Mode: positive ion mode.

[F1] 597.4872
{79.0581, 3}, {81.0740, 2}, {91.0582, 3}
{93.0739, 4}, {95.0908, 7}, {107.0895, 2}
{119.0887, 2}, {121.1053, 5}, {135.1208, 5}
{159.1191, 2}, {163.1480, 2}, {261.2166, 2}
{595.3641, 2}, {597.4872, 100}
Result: Best ion formula, uncertain: C39H65O4+. RT = 572 s

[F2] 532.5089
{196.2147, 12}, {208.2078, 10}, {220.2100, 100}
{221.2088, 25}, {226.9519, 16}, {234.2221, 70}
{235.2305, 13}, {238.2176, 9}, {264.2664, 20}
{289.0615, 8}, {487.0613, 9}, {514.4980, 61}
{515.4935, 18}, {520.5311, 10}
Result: Best ion formula, uncertain: C35H66NO2+. RT = 586 s

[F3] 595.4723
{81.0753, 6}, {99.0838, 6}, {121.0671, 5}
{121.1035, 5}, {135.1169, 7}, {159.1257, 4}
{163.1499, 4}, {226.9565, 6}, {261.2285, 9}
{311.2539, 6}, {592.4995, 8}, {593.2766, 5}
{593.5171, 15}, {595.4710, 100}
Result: Best ion formula, uncertain: C39H63O4+. This scan alone may not settle the call. RT = 555 s

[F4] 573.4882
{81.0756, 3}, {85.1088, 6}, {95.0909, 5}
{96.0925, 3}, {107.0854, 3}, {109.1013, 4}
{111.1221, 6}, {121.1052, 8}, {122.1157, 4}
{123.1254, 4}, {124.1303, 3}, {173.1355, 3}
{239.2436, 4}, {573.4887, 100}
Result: Best ion formula, uncertain: C35H66NaO4+. This ion alone may not settle the call. RT = 592 s

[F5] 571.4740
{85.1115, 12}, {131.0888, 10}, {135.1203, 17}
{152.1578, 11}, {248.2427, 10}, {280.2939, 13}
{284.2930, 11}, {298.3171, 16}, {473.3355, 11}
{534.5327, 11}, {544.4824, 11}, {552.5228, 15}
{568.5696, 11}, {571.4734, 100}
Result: Best ion formula, uncertain: C37H63O4+. This ion alone may not settle the call. Much of the strong signal is not assigned to this ion. RT = 571 s

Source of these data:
Species: Homo sapiens
Instrument: impact
Study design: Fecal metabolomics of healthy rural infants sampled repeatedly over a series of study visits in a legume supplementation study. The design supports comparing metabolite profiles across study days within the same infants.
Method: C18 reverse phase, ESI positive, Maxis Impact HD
Extract: ethanol-water (9:1)
Time: day 18
Material: feces
Clinical group: healthy
Study: Malawi Legume Study
Repository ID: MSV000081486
